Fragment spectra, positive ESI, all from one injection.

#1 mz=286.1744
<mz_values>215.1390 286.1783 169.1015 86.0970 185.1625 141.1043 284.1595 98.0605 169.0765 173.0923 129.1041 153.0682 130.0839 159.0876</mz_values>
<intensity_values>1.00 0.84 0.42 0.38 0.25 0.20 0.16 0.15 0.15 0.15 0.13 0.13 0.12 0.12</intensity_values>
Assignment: By mass alone: 173.0923 C7H13N2O3+, 86.0970 C5H12N+. Formula: undetermined. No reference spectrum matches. RT 1.1 min.

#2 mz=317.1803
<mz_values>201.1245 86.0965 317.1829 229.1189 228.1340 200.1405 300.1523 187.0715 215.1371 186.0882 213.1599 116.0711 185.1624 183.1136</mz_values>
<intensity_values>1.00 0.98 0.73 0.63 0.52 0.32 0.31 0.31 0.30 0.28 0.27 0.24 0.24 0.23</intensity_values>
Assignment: By mass alone: 116.0711 C5H10NO2+, 86.0965 C5H12N+. Formula: undetermined. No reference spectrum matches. RT 1.2 min.

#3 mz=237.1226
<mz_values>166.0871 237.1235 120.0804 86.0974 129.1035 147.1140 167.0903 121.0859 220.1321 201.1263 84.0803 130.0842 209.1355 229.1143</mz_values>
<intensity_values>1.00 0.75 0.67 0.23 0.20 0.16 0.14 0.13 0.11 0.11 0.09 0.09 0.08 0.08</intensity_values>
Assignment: Tentatively Ala-phe, CC(N)C(=O)NC(Cc1ccccc1)C(=O)O or a related isomer (C12H16N2O3, [M+H]+). This scan alone may not settle the call. RT 1.2 min.
Peak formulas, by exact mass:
- m/z 237.1235 C12H17N2O3+ (precursor)
- m/z 166.0871 C9H12NO2+ (C3H5NO lost)
- m/z 120.0804 C8H10N+
- m/z 84.0803 C5H10N+
Possible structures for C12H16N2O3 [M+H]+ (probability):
- Ala-phe, CC(N)C(=O)NC(Cc1ccccc1)C(=O)O, p=0.19
- beta-Ala-Phe, NCCC(=O)NC(Cc1ccccc1)C(=O)O, p=0.03
- something else, p=0.78

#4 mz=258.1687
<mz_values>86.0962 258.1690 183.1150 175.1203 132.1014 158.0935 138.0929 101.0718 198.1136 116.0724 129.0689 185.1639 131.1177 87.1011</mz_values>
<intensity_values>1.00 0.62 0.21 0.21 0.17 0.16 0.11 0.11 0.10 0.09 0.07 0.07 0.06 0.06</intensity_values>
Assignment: By mass alone: 86.0962 C5H12N+. Formula: undetermined. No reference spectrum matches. RT 1.3 min.

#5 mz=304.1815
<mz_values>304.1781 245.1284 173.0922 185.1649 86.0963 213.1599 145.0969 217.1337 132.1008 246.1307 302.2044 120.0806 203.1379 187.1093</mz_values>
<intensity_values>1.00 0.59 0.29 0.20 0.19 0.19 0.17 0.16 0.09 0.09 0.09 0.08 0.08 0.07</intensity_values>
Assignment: By mass alone: 145.0969 C6H13N2O2+, 120.0806 C8H10N+, 86.0963 C5H12N+. Formula: undetermined. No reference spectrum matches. RT 1.4 min.

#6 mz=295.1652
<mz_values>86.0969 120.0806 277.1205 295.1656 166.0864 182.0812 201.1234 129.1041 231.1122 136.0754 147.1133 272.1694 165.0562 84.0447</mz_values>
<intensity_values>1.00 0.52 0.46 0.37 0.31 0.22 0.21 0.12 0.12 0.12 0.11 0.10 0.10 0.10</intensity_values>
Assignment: Tentatively H-Leu-Tyr-OH, CC(C)CC(N)C(=O)NC(Cc1ccc(O)cc1)C(=O)O or a related isomer (C15H22N2O4, [M+H]+). RT 1.4 min.
Peak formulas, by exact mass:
- m/z 295.1656 C15H23N2O4+ (precursor)
- m/z 231.1122 C13H15N2O2+ (C2H8O2 lost)
- m/z 201.1234 C9H17N2O3+ (C6H6O lost)
- m/z 182.0812 C9H12NO3+
- m/z 166.0864 C9H12NO2+
- m/z 147.1133 C6H15N2O2+
- m/z 136.0754 C8H10NO+
- m/z 120.0806 C8H10N+
- m/z 86.0969 C5H12N+
- m/z 84.0447 C4H6NO+
Possible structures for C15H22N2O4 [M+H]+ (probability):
- H-Leu-Tyr-OH, CC(C)CC(N)C(=O)NC(Cc1ccc(O)cc1)C(=O)O, p=0.16
- Ile-Tyr, CCC(C)C(N)C(=O)NC(Cc1ccc(O)cc1)C(=O)O, p=0.05
- something else, p=0.79

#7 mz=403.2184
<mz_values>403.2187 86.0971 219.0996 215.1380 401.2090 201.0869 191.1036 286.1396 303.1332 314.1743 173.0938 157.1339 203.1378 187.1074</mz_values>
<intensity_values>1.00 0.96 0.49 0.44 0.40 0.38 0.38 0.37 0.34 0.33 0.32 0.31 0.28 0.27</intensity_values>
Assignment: By mass alone: 157.1339 C8H17N2O+. Formula: undetermined. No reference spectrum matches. RT 1.4 min.

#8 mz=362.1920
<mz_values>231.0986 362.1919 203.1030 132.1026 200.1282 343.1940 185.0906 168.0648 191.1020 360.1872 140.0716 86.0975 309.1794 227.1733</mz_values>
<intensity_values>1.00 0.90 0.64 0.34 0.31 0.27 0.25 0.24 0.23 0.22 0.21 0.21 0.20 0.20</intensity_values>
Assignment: Best ion formula, uncertain: C15H28N3O7+. The call may need more than this one scan. RT 1.4 min.

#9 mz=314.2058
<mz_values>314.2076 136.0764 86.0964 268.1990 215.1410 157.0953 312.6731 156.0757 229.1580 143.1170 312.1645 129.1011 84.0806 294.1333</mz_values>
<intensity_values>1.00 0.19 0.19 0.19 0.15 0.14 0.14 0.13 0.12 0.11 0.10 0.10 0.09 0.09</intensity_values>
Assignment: Best ion formula, uncertain: C15H28N3O4+. This scan alone may not settle the call. RT 1.4 min.

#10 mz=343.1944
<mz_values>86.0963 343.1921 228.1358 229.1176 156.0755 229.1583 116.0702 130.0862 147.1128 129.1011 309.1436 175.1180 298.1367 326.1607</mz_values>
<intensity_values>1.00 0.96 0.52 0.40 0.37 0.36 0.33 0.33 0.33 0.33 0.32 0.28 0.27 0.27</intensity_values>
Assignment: Mass differences fit C2H7N to 298.1367. By mass alone: 147.1128 C6H15N2O2+, 130.0862 C6H12NO2+, 116.0702 C5H10NO2+, 86.0963 C5H12N+. Formula: undetermined. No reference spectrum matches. RT 1.4 min.

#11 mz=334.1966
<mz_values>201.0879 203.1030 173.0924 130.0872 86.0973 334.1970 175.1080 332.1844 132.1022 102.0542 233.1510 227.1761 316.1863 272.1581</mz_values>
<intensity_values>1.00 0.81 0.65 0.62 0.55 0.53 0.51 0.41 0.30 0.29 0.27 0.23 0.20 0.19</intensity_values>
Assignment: C14H28N3O6+; most likely C14H27N3O6 as [M+H]+. No structure assigned. RT 1.5 min.
Peak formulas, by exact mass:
- m/z 334.1970 C14H28N3O6+ (precursor)
- m/z 316.1863 C14H26N3O5+ (H2O lost)
- m/z 227.1761 C12H23N2O2+
- m/z 203.1030 C8H15N2O4+
- m/z 175.1080 C7H15N2O3+
- m/z 173.0924 C7H13N2O3+
- m/z 132.1022 C6H14NO2+
- m/z 102.0542 C4H8NO2+
- m/z 86.0973 C5H12N+

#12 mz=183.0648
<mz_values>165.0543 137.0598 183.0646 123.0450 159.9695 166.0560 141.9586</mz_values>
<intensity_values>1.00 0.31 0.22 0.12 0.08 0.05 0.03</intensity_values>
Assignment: Best ion formula, uncertain: C9H11O4+. This ion alone may not settle the call. RT 1.5 min.
Peak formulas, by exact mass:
- m/z 183.0646 C9H11O4+ (precursor)
- m/z 165.0543 C9H9O3+ (H2O lost)
- m/z 137.0598 C8H9O2+ (CH2O2 lost)

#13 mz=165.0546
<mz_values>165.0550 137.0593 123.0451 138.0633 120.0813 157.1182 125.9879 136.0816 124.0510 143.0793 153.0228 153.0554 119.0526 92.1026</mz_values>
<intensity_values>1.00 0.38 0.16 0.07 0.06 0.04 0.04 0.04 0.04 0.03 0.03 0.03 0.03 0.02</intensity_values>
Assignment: Mass differences fit CO to 137.0593, C2H2O to 123.0451. Formula: undetermined. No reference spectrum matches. RT 1.5 min.

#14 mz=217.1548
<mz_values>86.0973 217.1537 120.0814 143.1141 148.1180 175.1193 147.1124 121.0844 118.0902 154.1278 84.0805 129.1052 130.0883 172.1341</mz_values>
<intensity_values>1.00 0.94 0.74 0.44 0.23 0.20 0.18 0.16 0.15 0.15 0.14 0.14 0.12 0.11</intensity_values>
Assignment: Mass differences fit CH3NO to 172.1341. By mass alone: 147.1124 C6H15N2O2+, 84.0805 C5H10N+. Formula: undetermined. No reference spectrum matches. RT 1.5 min.

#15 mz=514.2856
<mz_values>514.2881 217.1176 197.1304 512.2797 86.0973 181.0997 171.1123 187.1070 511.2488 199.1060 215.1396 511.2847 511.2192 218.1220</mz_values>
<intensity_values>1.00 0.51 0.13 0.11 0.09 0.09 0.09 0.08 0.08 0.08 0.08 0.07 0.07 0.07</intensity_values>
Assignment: Formula: undetermined. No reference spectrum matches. RT 1.5 min.

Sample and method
Organism: Mus musculus
Instrument: Bruker impact HD (Q-TOF)
Preparation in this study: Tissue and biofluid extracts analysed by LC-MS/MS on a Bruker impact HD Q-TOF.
Sample: time: embryonic day 17.5; treatment: saline (vehicle control)
Data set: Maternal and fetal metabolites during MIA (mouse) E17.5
